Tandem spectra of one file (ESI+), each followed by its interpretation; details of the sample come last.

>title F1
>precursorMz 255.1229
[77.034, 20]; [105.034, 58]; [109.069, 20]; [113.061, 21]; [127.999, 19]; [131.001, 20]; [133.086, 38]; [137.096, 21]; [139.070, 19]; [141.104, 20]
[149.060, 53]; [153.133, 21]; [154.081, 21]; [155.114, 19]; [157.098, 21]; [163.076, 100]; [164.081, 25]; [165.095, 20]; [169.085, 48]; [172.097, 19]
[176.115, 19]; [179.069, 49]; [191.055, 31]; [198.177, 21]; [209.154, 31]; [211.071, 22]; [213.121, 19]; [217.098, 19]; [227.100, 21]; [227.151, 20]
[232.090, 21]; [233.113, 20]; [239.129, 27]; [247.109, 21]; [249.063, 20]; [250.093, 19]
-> Ion formula probably C13H19O5+. Much of the strong signal is not assigned to this ion. Observed at 3.6 min.

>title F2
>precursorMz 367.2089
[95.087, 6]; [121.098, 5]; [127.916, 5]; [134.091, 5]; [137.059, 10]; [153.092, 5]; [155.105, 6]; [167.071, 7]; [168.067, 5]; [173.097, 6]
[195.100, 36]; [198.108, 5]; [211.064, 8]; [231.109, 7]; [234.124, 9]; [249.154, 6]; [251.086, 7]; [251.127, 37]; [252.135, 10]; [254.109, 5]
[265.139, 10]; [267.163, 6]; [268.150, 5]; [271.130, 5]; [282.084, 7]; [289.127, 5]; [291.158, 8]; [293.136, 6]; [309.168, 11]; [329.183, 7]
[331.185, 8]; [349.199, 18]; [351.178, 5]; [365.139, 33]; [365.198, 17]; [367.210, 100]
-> Losses from the precursor: H2O to 349.199, 2 H2O to 331.185. Fragments with one fitting formula: 95.087 C7H11+. Formula: undetermined. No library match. Observed at 3.5 min.

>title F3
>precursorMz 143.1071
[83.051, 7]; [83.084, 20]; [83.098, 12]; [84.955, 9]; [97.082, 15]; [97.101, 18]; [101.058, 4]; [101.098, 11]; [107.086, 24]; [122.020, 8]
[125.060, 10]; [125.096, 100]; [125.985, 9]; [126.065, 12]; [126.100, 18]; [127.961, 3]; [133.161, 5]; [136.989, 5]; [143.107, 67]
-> Ion C8H15O2+, likely [M+H]+ of C8H14O2; structure open. Class: Lactones. This scan alone may not settle the call. Observed at 3.5 min.
Peaks:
  143.107 precursor
  125.096 C8H13O+ (loss of H2O)
  107.086 C8H11+ (loss of 2 H2O)
  101.098 C6H13O+ (loss of C2H2O)
  97.101 C7H13+ (loss of CH2O2)
  83.084 C6H11+ (loss of C2H4O2)
Ranked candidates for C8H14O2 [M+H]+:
  CCCC1CCCC(=O)O1 (0.34)
  gamma-Octanolactone, CCCCC1CCC(=O)O1 (0.11)
  not listed (0.55)

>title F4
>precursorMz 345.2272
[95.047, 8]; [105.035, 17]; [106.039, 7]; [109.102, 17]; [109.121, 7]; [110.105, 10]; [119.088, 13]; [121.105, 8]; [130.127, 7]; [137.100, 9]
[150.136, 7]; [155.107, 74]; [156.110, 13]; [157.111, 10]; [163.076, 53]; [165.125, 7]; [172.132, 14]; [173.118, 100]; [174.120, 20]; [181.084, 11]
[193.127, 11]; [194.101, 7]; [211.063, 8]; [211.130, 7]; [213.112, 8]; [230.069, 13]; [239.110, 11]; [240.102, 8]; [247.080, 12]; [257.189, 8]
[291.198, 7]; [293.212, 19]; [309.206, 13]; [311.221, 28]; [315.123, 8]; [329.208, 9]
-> Ion formula probably C18H33O6+. Observed at 3.5 min.
Peaks:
  309.206 C18H29O4+ (loss of 2 H2O)
  291.198 C18H27O3+ (loss of 3 H2O)
  213.112 C11H17O4+
  173.118 C9H17O3+
  163.076 C10H11O2+
  155.107 C9H15O2+
  109.102 C8H13+
  105.035 C7H5O+

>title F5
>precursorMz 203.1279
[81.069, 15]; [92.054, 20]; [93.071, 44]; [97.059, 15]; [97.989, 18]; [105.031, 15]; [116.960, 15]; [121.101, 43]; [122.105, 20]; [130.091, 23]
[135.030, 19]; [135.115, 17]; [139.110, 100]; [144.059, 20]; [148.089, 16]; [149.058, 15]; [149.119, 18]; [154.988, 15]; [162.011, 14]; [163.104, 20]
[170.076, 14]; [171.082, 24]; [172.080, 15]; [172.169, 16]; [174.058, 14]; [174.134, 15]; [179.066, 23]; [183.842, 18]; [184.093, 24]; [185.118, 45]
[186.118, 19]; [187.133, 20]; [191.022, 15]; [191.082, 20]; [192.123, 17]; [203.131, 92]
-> Losses from the precursor: H2O to 185.118, CH2O2 + H2O to 139.110. Tentative formulas, best first: C10H19O4+ (score 0.80, explains 38%). Top candidate: [M+H]+ of C10H18O4. If C10H19O4+: peaks explained: 185.118 C10H17O3+, 139.110 C9H15O+, 121.101 C9H13+, 93.071 C7H9+, 81.069 C6H9+. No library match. Observed at 3.7 min.

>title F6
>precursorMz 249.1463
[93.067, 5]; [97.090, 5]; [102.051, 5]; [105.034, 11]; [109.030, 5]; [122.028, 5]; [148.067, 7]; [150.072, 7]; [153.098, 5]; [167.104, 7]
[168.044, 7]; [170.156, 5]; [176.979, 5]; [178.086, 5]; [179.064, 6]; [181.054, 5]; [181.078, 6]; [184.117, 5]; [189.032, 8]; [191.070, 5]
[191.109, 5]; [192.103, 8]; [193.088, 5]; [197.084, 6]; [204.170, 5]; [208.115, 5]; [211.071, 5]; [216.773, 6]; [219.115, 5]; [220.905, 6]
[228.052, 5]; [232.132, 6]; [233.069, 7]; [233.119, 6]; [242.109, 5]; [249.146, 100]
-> Ion formula C13H22NaO3+; adduct and structure open. Another ion of the same compound would help confirm this. Observed at 3.6 min.

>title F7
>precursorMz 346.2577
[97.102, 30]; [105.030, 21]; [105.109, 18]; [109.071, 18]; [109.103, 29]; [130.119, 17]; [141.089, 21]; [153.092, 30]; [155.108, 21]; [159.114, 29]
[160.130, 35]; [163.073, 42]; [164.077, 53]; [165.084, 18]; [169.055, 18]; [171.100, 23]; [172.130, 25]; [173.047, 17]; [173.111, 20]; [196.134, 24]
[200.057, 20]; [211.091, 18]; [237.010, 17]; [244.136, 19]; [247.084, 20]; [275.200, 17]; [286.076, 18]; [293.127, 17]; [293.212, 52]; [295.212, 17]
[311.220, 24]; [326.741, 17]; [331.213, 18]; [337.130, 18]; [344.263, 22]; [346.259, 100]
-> Ion formula probably C18H36NO5+. This scan alone may not settle the call. Much of the strong signal is not assigned to this ion. Observed at 3.6 min.

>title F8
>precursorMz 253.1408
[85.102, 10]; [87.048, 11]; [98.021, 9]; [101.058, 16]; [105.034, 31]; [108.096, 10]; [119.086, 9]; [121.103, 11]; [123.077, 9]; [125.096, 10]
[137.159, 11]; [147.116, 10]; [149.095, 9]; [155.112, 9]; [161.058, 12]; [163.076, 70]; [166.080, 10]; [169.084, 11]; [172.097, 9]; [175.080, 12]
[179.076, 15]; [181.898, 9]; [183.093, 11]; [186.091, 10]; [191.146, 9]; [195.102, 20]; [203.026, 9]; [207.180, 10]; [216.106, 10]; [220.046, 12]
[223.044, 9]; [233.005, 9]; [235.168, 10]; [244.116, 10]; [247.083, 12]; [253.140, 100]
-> Fragments with one fitting formula: 85.102 C6H13+. Formula: undetermined. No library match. Observed at 3.5 min.

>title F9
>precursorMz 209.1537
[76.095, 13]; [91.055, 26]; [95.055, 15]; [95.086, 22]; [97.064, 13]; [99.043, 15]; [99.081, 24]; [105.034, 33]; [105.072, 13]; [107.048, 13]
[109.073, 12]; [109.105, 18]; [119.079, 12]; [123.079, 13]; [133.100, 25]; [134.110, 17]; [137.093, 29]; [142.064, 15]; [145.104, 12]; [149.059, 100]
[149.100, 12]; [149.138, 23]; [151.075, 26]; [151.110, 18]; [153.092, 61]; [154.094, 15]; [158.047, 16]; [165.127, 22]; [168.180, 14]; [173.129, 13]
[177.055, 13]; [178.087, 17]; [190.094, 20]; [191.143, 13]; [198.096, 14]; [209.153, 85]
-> Ion formula C13H21O2+; adduct and structure open. Observed at 3.7 min.

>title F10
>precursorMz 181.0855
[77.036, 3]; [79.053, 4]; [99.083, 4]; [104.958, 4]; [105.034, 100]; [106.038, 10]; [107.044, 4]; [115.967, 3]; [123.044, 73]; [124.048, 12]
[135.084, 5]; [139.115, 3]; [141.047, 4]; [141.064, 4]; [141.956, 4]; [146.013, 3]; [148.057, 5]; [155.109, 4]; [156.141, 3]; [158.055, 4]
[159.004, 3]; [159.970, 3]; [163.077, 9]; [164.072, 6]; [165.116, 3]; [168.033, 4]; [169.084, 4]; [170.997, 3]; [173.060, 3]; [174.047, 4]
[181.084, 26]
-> Ion C10H13O3+, likely [M+H]+ of C10H12O3; structure open. This scan alone may not settle the call. Observed at 3.6 min.
Peaks:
  181.084 precursor
  163.077 C10H11O2+ (loss of H2O)
  123.044 C7H7O2+ (loss of C3H6O)
  105.034 C7H5O+ (loss of C3H8O2)
  79.053 C6H7+
Ranked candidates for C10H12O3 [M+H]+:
  2-hydroxypropyl benzoate, CC(O)COC(=O)c1ccccc1 (0.20)
  Nigrosirpexin F, CC(=O)CCCC1=CC(=O)C(O)=C1 (0.03)
  not listed (0.77)

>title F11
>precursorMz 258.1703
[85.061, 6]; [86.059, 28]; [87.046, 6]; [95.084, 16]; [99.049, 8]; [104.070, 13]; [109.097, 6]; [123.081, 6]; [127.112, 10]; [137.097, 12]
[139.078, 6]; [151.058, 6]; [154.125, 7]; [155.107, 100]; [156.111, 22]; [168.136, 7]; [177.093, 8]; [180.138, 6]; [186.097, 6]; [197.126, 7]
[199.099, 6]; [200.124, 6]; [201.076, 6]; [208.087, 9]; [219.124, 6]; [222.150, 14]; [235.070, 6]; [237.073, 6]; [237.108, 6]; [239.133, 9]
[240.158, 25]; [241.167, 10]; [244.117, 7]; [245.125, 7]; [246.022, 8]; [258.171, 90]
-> Ion C13H24NO4+, likely [M+H]+ of C13H23NO4; structure open. Observed at 3.6 min.
Peaks:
  258.171 precursor
  240.158 C13H22NO3+ (loss of H2O)
  222.150 C13H20NO2+ (loss of 2 H2O)
  180.138 C11H18NO+ (loss of C2H6O3)
  177.093 C11H13O2+ (loss of C2H11NO2)
  155.107 C9H15O2+
  137.097 C9H13O+
  127.112 C8H15O+
  123.081 C8H11O+
  104.070 C4H10NO2+
  95.084 C7H11+
  86.059 C4H8NO+

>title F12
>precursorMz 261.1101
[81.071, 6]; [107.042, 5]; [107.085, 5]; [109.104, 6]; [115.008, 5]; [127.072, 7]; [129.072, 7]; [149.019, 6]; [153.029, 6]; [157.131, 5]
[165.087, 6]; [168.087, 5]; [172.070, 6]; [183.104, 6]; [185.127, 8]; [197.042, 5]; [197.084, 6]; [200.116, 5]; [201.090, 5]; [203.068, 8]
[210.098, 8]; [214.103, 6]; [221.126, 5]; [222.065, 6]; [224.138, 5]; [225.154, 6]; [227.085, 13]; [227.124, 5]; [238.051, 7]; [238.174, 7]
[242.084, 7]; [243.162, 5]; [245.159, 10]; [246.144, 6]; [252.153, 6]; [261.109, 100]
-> Ion formula probably C13H18NaO4+. Another ion of the same compound would help confirm this. Observed at 3.7 min.

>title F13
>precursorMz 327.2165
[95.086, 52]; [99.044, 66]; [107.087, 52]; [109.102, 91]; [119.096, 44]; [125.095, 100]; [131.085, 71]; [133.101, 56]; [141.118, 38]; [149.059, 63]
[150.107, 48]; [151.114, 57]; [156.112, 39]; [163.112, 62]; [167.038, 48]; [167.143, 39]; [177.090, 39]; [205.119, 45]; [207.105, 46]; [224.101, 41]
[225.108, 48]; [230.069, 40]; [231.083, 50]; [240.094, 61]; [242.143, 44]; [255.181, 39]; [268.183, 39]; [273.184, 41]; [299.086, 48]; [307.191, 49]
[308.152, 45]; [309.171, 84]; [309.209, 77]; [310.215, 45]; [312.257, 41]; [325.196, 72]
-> Ion formula probably C18H31O5+. This scan alone may not settle the call. Observed at 3.5 min.

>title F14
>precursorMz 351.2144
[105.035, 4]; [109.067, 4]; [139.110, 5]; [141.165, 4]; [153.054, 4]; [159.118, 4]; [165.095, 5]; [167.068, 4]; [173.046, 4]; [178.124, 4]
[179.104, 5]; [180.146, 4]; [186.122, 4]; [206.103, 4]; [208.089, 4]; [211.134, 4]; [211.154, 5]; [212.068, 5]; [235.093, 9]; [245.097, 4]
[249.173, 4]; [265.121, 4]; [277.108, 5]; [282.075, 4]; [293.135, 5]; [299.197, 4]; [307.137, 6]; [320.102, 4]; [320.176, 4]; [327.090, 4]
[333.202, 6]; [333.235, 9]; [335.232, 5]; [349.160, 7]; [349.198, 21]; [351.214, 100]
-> Ion formula probably C18H32NaO5+. Another ion of the same compound would help confirm this. Observed at 3.6 min.

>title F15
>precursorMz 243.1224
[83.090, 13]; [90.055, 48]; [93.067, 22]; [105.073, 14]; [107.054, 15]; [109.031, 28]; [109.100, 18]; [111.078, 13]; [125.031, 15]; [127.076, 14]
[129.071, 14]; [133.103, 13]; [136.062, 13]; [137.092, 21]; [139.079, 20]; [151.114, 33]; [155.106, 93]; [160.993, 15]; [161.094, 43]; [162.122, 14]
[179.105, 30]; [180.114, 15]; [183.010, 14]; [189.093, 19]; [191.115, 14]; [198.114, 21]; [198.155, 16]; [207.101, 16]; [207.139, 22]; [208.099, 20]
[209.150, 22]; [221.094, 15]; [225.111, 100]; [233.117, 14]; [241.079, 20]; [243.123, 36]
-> Ion formula probably C12H19O5+. Much of the strong signal is not assigned to this ion. Observed at 3.6 min.

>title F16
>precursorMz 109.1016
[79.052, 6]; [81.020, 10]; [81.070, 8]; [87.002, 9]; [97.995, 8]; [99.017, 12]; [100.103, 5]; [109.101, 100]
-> Ion formula probably C8H13+. Observed at 3.5 min.

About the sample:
Organism or sample type: Homo sapiens
Acquired on: maXis (Bruker Daltonics maXis series)
Preparation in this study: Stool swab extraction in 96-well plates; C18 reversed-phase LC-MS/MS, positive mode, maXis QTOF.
Material: human stool
Project: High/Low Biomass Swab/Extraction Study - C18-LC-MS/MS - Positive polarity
Keywords: HighBiomass, LowBiomass
